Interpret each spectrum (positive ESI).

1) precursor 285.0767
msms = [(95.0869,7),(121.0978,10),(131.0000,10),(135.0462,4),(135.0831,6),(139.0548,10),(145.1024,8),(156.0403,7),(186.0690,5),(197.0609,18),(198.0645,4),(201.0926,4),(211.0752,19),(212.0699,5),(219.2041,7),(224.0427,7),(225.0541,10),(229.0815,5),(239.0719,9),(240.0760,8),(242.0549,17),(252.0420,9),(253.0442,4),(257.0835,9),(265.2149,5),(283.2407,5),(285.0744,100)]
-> C16H13O5+; most likely C16H12O5 as [M+H]+. No structure assigned. It comes off at 438 s.
Possible structures for C16H12O5 [M+H]+ (probability): Physcion, COc1cc(O)c2c(c1)C(=O)c1cc(C)cc(O)c1C2=O: 0.26 | Isoviocristin, COc1cc(O)c2c(O)c3c(cc2c1)C(=O)C(C)=CC3=O: 0.03 | not listed: 0.71
Fragment ions: 285.0744: C16H13O5+ (precursor) | 257.0835: C15H13O4+ | 239.0719: C15H11O3+ | 225.0541: C14H9O3+ | 211.0752: C14H11O2+ | 201.0926: C13H13O2+ | 197.0609: C13H9O2+ | 139.0548: C11H7+

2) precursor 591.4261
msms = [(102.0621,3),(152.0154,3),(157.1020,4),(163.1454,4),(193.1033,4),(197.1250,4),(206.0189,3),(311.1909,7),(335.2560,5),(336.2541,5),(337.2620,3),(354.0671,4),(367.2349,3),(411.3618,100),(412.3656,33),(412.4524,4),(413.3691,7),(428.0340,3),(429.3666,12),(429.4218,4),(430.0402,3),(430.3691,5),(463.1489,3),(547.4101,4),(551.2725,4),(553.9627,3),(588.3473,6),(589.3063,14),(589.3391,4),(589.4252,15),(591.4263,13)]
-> C35H59O7+; most likely C35H58O7 as [M+H]+. No structure assigned. It comes off at 557 s.
Possible structures for C35H58O7 [M+H]+ (probability): CCC(CCC(C)C1CCC2C3C(=O)C=C4CC(OC5OC(CO)C(O)C(O)C5O)CCC4(C)C3CCC12C)C(C)C: 0.47 | not listed: 0.53
Fragment ions: 591.4263: C35H59O7+ (precursor) | 411.3618: C29H47O+ | 335.2560: C21H35O3+ | 193.1033: C15H13+ | 157.1020: C12H13+

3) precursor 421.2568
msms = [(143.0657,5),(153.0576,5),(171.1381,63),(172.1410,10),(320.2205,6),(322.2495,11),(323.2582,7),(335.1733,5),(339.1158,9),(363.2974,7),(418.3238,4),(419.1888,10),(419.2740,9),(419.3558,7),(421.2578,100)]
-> [M+H]+ of C25H34F2O3, probably CC(C=CC=C(C)c1cc(C(C)(C)C)cc(C(C)(C)C)c1OCC(F)F)=CC(=O)O. This scan alone may not settle the call. It comes off at 571 s.
Possible structures for C25H34F2O3 [M+H]+ (probability): CC(C=CC=C(C)c1cc(C(C)(C)C)cc(C(C)(C)C)c1OCC(F)F)=CC(=O)O: 0.79 | not listed: 0.21
Fragment ions: 421.2578: C25H35F2O3+ (precursor) | 171.1381: C10H19O2+ | 143.0657: C8H9F2+

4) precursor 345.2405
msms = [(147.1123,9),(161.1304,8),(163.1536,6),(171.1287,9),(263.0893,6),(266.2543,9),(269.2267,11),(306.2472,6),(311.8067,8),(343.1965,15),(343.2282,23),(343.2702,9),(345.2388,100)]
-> Tentative composition C20H34NaO3+. This ion alone may not settle the call. It comes off at 568 s.

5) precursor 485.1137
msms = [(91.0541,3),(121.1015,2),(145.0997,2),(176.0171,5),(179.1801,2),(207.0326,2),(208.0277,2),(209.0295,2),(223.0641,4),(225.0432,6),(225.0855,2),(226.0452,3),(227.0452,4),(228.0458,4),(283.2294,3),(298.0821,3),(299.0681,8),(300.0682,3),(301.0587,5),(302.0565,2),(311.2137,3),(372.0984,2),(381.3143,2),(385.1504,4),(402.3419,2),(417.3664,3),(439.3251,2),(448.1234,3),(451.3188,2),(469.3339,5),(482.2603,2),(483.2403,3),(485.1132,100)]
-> Tentative composition C23H21F3N2NaO3S+. This ion alone may not settle the call. It comes off at 539 s.
Fragment ions: 485.1132: C23H21F3N2NaO3S+ (precursor) | 448.1234: C23H21F3NO3S+ | 209.0295: C8H5F3N2Na+

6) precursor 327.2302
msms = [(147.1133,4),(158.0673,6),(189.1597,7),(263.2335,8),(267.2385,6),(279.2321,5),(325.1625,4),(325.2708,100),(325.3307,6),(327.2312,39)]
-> Ion formula C20H32NaO2+; adduct and structure open. This ion alone may not settle the call. Some main peaks are unassigned, so the spectrum may be mixed. It comes off at 567 s.

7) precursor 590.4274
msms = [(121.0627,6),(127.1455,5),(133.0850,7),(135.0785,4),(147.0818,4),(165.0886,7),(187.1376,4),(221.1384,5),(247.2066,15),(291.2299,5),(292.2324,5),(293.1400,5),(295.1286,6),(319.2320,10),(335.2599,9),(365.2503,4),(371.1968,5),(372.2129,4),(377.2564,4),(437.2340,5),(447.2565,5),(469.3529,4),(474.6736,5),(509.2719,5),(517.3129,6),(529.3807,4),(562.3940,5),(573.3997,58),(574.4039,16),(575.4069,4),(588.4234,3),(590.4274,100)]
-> Tentatively CCCCCCCCCc1ccc(OCCOCCOCCOCCOCCOCCOCCOCCO)cc1 (C31H56O9, [M+NH4]+). This scan alone may not settle the call. It comes off at 467 s.
Possible structures for C31H56O9 [M+NH4]+ (probability): CCCCCCCCCc1ccc(OCCOCCOCCOCCOCCOCCOCCOCCO)cc1: 0.58 | not listed: 0.42
Fragment ions: 573.3997: C31H57O9+ | 562.3940: C29H56NO9+ | 469.3529: C27H49O6+ | 447.2565: C22H39O9+ | 377.2564: C19H37O7+ | 365.2503: C18H37O7+ | 293.1400: C16H21O5+ | 291.2299: C19H31O2+ | 247.2066: C17H27O+ | 147.0818: C10H11O+

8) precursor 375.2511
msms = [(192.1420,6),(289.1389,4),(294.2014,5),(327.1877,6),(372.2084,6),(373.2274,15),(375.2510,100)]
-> Tentative composition C21H36NaO4+. This ion alone may not settle the call. It comes off at 465 s.

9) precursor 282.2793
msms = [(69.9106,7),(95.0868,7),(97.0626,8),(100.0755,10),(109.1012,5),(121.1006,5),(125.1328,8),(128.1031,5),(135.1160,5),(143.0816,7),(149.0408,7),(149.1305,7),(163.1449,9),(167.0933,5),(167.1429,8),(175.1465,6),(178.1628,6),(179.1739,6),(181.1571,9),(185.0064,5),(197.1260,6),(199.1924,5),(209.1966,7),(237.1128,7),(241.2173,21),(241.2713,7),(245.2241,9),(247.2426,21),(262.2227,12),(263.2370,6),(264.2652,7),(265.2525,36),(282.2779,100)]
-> Tentative composition C18H36NO+. It comes off at 559 s.

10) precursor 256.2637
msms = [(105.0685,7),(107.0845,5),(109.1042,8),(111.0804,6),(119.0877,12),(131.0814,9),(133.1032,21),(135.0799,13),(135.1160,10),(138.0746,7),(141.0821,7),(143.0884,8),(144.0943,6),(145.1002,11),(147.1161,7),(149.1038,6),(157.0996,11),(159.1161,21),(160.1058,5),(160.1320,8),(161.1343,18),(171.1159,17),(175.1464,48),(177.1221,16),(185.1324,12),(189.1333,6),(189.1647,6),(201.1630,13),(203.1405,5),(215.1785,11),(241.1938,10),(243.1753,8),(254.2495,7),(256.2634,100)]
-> Tentative composition C16H34NO+. This scan alone may not settle the call. Some main peaks are unassigned, so the spectrum may be mixed. It comes off at 542 s.

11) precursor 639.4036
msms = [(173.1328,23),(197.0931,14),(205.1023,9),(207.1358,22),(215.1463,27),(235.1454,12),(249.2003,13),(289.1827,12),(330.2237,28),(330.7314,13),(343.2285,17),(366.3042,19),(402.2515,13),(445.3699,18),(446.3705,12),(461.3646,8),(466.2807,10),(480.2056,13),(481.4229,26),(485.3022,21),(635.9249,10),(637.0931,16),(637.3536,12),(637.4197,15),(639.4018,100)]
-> Tentative composition C33H60NaO10+. This ion alone may not settle the call. It comes off at 487 s.

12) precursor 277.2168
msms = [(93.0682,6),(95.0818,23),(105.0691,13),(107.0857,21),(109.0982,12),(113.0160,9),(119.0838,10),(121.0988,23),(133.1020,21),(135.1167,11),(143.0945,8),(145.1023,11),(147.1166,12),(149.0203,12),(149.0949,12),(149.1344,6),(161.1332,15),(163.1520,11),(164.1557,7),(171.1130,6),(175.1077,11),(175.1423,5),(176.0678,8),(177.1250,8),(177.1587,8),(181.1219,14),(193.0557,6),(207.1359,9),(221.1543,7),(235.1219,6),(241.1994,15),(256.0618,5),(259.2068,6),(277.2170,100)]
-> Ion formula C18H29O2+; adduct and structure open. It comes off at 493 s.
Fragment ions: 277.2170: C18H29O2+ (precursor) | 259.2068: C18H27O+ | 221.1543: C14H21O2+ | 207.1359: C13H19O2+ | 181.1219: C11H17O2+ | 161.1332: C12H17+ | 149.1344: C11H17+ | 149.0949: C10H13O+ | 147.1166: C11H15+ | 145.1023: C11H13+ | 135.1167: C10H15+ | 133.1020: C10H13+ | 119.0838: C9H11+ | 107.0857: C8H11+ | 105.0691: C8H9+ | 93.0682: C7H9+

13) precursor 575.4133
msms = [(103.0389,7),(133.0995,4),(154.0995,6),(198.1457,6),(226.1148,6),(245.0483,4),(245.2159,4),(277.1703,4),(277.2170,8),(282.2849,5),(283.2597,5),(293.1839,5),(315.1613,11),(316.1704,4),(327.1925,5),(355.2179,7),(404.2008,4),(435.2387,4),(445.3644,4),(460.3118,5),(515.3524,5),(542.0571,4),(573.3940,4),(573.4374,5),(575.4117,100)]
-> Tentative composition C36H56NaO4+. This ion alone may not settle the call. It comes off at 504 s.

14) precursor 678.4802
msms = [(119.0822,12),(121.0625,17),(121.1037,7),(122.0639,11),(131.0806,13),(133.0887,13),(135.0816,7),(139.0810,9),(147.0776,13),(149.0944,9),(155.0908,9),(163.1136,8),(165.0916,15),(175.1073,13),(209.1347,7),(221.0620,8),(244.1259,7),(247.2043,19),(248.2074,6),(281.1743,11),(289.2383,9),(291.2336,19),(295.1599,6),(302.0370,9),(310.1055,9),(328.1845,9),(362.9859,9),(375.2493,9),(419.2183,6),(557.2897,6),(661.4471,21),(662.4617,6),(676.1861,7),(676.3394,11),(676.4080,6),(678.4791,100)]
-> Tentative composition C35H68NO11+. This scan alone may not settle the call. It comes off at 464 s.
Fragment ions: 678.4791: C35H68NO11+ (precursor) | 661.4471: C35H65O11+ | 291.2336: C19H31O2+ | 289.2383: C16H33O4+ | 281.1743: C16H25O4+ | 247.2043: C17H27O+ | 221.0620: C15H9O2+ | 209.1347: C16H17+ | 165.0916: C10H13O2+ | 163.1136: C11H15O+ | 149.0944: C10H13O+ | 135.0816: C9H11O+

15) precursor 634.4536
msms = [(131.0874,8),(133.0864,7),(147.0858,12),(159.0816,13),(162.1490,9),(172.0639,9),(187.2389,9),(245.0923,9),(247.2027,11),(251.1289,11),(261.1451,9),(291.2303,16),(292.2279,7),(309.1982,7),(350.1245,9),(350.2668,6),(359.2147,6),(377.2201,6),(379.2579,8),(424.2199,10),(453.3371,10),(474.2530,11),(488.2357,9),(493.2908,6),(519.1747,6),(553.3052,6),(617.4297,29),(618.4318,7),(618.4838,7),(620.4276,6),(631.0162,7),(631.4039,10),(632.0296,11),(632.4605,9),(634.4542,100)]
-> Tentative composition C33H64NO10+. This scan alone may not settle the call. It comes off at 461 s.
Fragment ions: 634.4542: C33H64NO10+ (precursor) | 617.4297: C33H61O10+ | 453.3371: C23H49O8+ | 424.2199: C18H34NO10+ | 377.2201: C18H33O8+ | 292.2279: C18H30NO2+ | 291.2303: C19H31O2+ | 251.1289: C14H19O4+ | 162.1490: C8H20NO2+ | 159.0816: C11H11O+ | 133.0864: C6H13O3+ | 131.0874: C10H11+

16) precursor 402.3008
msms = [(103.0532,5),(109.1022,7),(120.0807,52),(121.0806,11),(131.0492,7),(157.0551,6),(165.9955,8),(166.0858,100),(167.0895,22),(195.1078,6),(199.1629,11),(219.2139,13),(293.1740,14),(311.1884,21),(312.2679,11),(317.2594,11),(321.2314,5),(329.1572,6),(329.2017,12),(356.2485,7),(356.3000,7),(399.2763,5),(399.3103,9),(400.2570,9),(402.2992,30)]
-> Probably FA 16:1 amide of phenylalanine, C25H39NO3, as [M+H]+. It comes off at 559 s.
Fragment ions: 402.2992: C25H40NO3+ (precursor) | 312.2679: C22H34N+ | 166.0858: C9H12NO2+ | 131.0492: C9H7O+ | 120.0807: C8H10N+ | 109.1022: C8H13+ | 103.0532: C8H7+

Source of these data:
Source: Cyanobacteria
MS platform: maXis
Preparation in this study: Crude extracts of field-collected cyanobacteria analysed by LC-MS/MS on a Bruker maXis instrument.
Run details: material: field-collected marine cyanobacteria crude extract; method: maXis LC-MS/MS
Title: Marine Cyanobacteria of Panamanian and Red Sea Origin
MassIVE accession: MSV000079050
